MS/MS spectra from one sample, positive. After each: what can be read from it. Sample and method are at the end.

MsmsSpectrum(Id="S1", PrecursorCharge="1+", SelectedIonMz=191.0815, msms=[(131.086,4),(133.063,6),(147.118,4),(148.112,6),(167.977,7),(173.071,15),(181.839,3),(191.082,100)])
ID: The ion is C10H11N2O2+. A better scan would help confirm this. Retention 170 s.

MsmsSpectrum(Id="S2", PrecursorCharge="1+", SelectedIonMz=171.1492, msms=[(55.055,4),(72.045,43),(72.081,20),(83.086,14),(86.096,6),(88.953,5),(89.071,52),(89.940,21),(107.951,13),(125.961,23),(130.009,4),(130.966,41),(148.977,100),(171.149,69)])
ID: Ion formula probably C9H19N2O+. Retention 152 s.

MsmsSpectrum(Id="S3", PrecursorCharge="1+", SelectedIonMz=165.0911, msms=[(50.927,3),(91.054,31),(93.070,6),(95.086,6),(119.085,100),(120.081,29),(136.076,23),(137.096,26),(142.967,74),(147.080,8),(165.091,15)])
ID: Losses from the precursor: CO to 137.096, CH2O2 to 119.085. Fragments with one fitting formula: 137.096 C9H13O+, 136.076 C8H10NO+, 120.081 C8H10N+, 119.085 C9H11+, 95.086 C7H11+, 93.070 C7H9+, 91.054 C7H7+. Retention 163 s.

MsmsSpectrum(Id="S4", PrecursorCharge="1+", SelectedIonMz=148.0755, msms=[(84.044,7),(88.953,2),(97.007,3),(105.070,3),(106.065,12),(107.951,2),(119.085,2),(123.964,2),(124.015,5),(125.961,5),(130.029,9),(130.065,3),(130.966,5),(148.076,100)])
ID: The ion is C9H10NO+. Retention 178 s.

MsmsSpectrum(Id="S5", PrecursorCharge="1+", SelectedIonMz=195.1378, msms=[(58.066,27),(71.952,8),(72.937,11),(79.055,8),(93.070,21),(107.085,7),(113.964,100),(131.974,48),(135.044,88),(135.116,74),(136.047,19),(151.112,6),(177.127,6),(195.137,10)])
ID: Likely formula C12H18O2 ([M+H]+, ion C12H19O2+). Some main peaks are unassigned, so the spectrum may be mixed. Retention 160 s.

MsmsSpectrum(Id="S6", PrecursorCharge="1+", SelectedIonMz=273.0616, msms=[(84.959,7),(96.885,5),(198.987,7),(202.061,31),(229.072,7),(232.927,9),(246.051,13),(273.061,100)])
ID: Ion formula probably C12H9N4O4+. A better scan would help confirm this. Estimated probability 0.73. Retention 144 s.
Possible structures for C12H8N4O4 [M+H]+ (probability): 5-methyl-[1,3]benzodioxolo[5,6-g]pteridine-7,9-dione, Cn1c2nc(=O)[nH]c(=O)c-2nc2cc3c(cc21)OCO3 10%; none of these 90%
Annotated peaks: 202.061: C10H8N3O2+ loss of C2HNO2; 229.072: C11H9N4O2+ loss of CO2; 246.051: C11H8N3O4+ loss of HCN; 273.061: C12H9N4O4+ (precursor)

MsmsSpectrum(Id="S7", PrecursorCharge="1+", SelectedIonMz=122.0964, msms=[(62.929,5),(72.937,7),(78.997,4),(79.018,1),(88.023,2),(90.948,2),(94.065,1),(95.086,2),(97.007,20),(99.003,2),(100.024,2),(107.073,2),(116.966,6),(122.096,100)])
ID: Ion formula probably C8H12N+. Retention 149 s.

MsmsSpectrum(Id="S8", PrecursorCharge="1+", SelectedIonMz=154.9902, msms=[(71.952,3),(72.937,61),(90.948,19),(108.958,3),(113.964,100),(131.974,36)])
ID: Reads as inorganic or metal-containing ion. Estimated probability 0.80. Retention 142 s.

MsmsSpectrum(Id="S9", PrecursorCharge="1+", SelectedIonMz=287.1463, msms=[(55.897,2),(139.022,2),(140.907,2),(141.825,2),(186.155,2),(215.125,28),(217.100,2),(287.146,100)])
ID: Ion formula probably C12H24NaO6+. Estimated probability 0.80. Retention 175 s.
Annotated peaks: 215.125: C9H20NaO4+ loss of C3H4O2; 287.146: C12H24NaO6+ (precursor)

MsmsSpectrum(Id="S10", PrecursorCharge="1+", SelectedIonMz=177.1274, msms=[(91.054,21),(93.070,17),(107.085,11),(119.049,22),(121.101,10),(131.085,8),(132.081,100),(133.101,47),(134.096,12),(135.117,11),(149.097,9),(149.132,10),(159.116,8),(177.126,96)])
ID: The ion is C12H17O+. Estimated probability 0.99. Retention 161 s.
Possible structures (probability): 5-(cyclohexen-1-yl)-3-methylpenta-2,4-dienal, CC(C=CC1=CCCCC1)=CC=O as [M+H]+ 8%; Dihydrojasmonic Acid, CCCCCC1C(=O)CCC1CC(=O)O as [M+H-2H2O]+ 5%; spiro[5.6]dodeca-8,11-dien-5-one, O=C1CCCCC12C=CCC=CC2 as [M+H]+ 4%; none of these 83%
Annotated peaks: 91.054: C7H7+ loss of C5H10O; 93.070: C7H9+ loss of C5H8O; 107.085: C8H11+ loss of C4H6O; 119.049: C8H7O+ loss of C4H10; 121.101: C9H13+ loss of C3H4O; 131.085: C10H11+ loss of C2H6O; 133.101: C10H13+ loss of C2H4O; 135.117: C10H15+ loss of C2H2O; 149.097: C10H13O+ loss of C2H4; 149.132: C11H17+ loss of CO; 159.116: C12H15+ loss of H2O; 177.126: C12H17O+ (precursor)

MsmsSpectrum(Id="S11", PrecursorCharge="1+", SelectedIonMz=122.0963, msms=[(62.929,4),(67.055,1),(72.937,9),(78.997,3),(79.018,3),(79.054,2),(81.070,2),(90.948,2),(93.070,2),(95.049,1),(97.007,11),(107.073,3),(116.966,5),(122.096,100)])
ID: The ion is C8H12N+. A better scan would help confirm this. Retention 171 s.

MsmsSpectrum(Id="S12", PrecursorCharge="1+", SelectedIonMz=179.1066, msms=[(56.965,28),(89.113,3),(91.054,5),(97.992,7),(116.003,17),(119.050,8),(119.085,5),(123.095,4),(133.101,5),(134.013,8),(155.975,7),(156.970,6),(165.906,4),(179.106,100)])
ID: The ion is C11H15O2+. A better scan would help confirm this. Retention 175 s.

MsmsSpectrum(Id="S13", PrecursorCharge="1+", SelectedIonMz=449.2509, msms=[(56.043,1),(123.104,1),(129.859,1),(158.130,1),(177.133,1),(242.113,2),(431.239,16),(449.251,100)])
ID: The ion is C23H38NaO7+. A better scan would help confirm this. Estimated probability 0.94. Retention 164 s.
Annotated peaks: 431.239: C23H36NaO6+ loss of H2O; 449.251: C23H38NaO7+ (precursor)

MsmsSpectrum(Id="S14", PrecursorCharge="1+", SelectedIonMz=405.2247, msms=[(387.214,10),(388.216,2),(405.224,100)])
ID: Likely formula C21H34O6 ([M+Na]+, ion C21H34NaO6+). Estimated probability 0.98. Retention 173 s.
Possible structures for C21H34O6 [M+Na]+ (probability): Sarcostin, CC(O)C1(O)CCC2(O)C3(O)CC=C4CC(O)CCC4(C)C3CC(O)C12C 16%; CC(O)C1(O)CCC2(O)C3CC=C4CC(O)CCC4(C)C3C(O)C2(O)C1C 3%; none of these 81%
Annotated peaks: 387.214: C21H32NaO5+ loss of H2O; 405.224: C21H34NaO6+ (precursor)

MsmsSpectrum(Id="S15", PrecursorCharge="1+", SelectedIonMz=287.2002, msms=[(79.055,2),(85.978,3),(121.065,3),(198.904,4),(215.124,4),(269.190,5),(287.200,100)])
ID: Likely formula C19H26O2 ([M+H]+, ion C19H27O2+). Estimated probability 0.84. Retention 171 s.
Possible structures for C19H26O2 [M+H]+ (probability): 1 androstenedione, CC12CCC3C(CCC4CC(=O)C=CC43C)C1CCC2=O 28%; androst-5-ene-3,17-dione, CC12CCC3C(CC=C4CC(=O)CCC43C)C1CCC2=O 5%; CC1(C)CC=C(CCC2OCc3ccccc3CO2)CC1 4%; none of these 63%
Annotated peaks: 79.055: C6H7+; 121.065: C8H9O+; 269.190: C19H25O+ loss of H2O; 287.200: C19H27O2+ (precursor)

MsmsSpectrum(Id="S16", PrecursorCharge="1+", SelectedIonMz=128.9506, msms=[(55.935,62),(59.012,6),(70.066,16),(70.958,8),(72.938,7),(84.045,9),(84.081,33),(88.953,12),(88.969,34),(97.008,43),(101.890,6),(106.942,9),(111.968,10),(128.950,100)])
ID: Reads as inorganic or metal-containing ion. Estimated probability 0.80. Retention 183 s.

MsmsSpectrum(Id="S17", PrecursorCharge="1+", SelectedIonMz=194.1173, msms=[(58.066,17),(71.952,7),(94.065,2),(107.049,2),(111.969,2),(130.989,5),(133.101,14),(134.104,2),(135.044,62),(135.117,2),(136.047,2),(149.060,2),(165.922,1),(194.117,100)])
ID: [M]+ of C11H16NO2; best candidate, uncertain: (4-carboxyphenyl)methyl-trimethylazanium, C[N+](C)(C)Cc1ccc(C(=O)O)cc1. Estimated probability 0.55. Retention 166 s.
Possible structures for C11H16NO2 [M]+ (probability): (4-carboxyphenyl)methyl-trimethylazanium, C[N+](C)(C)Cc1ccc(C(=O)O)cc1 55%; (3-carboxyphenyl)methyl-trimethylazanium, C[N+](C)(C)Cc1cccc(C(=O)O)c1 6%; none of these 39%
Annotated peaks: 58.066: C3H8N+; 133.101: C10H13+ loss of CH3NO2; 135.044: C8H7O2+ loss of C3H9N; 194.117: C11H16NO2+ (precursor)

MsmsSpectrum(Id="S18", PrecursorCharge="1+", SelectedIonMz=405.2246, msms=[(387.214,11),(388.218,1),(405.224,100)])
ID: Likely formula C21H34O6 ([M+Na]+, ion C21H34NaO6+). Estimated probability 0.98. Retention 183 s.
Possible structures for C21H34O6 [M+Na]+ (probability): Sarcostin, CC(O)C1(O)CCC2(O)C3(O)CC=C4CC(O)CCC4(C)C3CC(O)C12C 16%; CC(O)C1(O)CCC2(O)C3CC=C4CC(O)CCC4(C)C3C(O)C2(O)C1C 3%; none of these 81%
Annotated peaks: 387.214: C21H32NaO5+ loss of H2O; 405.224: C21H34NaO6+ (precursor)

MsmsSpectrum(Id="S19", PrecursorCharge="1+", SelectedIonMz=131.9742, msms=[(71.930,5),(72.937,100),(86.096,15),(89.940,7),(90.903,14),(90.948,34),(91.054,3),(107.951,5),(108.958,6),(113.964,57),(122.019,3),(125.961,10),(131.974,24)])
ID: Reads as inorganic or metal-containing ion. Estimated probability 0.80. Retention 153 s.

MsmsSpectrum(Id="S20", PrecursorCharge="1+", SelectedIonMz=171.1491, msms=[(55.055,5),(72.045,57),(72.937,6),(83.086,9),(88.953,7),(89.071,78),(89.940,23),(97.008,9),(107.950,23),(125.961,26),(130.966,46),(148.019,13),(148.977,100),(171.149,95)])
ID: Ion formula probably C9H19N2O+. Retention 175 s.

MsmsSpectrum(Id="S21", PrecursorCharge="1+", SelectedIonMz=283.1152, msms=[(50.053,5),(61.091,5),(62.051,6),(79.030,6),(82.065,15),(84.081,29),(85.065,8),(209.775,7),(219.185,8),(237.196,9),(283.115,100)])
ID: Fragments with one fitting formula: 85.065 C5H9O+, 84.081 C5H10N+, 82.065 C5H8N+, 79.030 C4H3N2+. Retention 157 s.

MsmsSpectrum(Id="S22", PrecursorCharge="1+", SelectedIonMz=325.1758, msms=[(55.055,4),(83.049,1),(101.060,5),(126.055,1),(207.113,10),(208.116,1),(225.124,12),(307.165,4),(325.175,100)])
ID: Ion formula probably C16H25N2O5+. A better scan would help confirm this. Estimated probability 0.78. Retention 143 s.
Annotated peaks: 55.055: C4H7+; 83.049: C5H7O+; 101.060: C5H9O2+; 126.055: C6H8NO2+; 207.113: C11H15N2O2+; 225.124: C11H17N2O3+; 307.165: C16H23N2O4+ loss of H2O; 325.175: C16H25N2O5+ (precursor)

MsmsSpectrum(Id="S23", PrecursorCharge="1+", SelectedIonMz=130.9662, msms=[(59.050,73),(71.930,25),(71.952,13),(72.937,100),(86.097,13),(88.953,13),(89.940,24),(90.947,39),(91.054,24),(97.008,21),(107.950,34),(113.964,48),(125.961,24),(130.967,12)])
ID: Reads as inorganic or metal-containing ion. Estimated probability 0.80. Retention 177 s.

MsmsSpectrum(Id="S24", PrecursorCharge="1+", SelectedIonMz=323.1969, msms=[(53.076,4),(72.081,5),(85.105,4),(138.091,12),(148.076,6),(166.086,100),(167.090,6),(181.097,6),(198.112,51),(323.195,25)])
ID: Ion formula probably C17H27N2O4+. A better scan would help confirm this. Estimated probability 0.53. Retention 162 s.
Annotated peaks: 72.081: C4H10N+; 138.091: C8H12NO+; 148.076: C9H10NO+; 166.086: C9H12NO2+; 181.097: C9H13N2O2+; 198.112: C10H16NO3+; 323.195: C17H27N2O4+ (precursor)

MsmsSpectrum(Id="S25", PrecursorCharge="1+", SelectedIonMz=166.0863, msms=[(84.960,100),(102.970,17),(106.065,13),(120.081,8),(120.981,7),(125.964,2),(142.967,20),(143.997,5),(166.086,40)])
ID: The ion is C9H12NO2+. Some main peaks are unassigned, so the spectrum may be mixed. Retention 186 s.

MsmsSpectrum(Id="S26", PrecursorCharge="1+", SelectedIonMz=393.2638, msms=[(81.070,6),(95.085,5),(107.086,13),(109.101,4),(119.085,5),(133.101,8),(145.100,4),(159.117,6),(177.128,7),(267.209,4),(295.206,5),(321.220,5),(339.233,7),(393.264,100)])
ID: Ion formula probably C23H37O5+. Estimated probability 0.85. Retention 186 s.
Annotated peaks: 81.070: C6H9+; 95.085: C7H11+; 107.086: C8H11+; 109.101: C8H13+; 119.085: C9H11+; 133.101: C10H13+; 145.100: C11H13+; 159.117: C12H15+; 177.128: C12H17O+; 295.206: C21H27O+ loss of C2H10O4; 321.220: C23H29O+ loss of H8O4; 393.264: C23H37O5+ (precursor)

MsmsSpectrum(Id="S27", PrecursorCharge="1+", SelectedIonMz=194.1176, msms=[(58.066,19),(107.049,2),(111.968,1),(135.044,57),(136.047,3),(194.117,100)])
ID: [M]+ of C11H16NO2; best candidate, uncertain: (4-carboxyphenyl)methyl-trimethylazanium, C[N+](C)(C)Cc1ccc(C(=O)O)cc1. Estimated probability 0.58. Retention 139 s.
Possible structures for C11H16NO2 [M]+ (probability): (4-carboxyphenyl)methyl-trimethylazanium, C[N+](C)(C)Cc1ccc(C(=O)O)cc1 58%; (3-carboxyphenyl)methyl-trimethylazanium, C[N+](C)(C)Cc1cccc(C(=O)O)c1 6%; none of these 36%
Annotated peaks: 58.066: C3H8N+; 135.044: C8H7O2+ loss of C3H9N; 194.117: C11H16NO2+ (precursor)

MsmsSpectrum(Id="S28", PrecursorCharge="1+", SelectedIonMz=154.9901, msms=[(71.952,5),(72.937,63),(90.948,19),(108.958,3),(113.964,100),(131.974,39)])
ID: Reads as inorganic or metal-containing ion. Estimated probability 0.80. Retention 184 s.

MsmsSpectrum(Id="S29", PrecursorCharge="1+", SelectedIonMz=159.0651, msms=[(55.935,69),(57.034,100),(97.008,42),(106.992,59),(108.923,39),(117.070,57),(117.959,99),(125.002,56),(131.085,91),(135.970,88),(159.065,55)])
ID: Ion formula probably C7H11O4+. A better scan would help confirm this. Retention 182 s.

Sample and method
Source: Rattus
MS platform: Q Exactive
Preparation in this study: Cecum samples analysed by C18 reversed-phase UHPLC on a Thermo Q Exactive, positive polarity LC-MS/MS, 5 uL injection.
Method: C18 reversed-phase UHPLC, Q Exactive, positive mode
Material: cecum
Title: SEED - Rat Cecum
Keywords: SEED, CMI, rat, cecum
Repository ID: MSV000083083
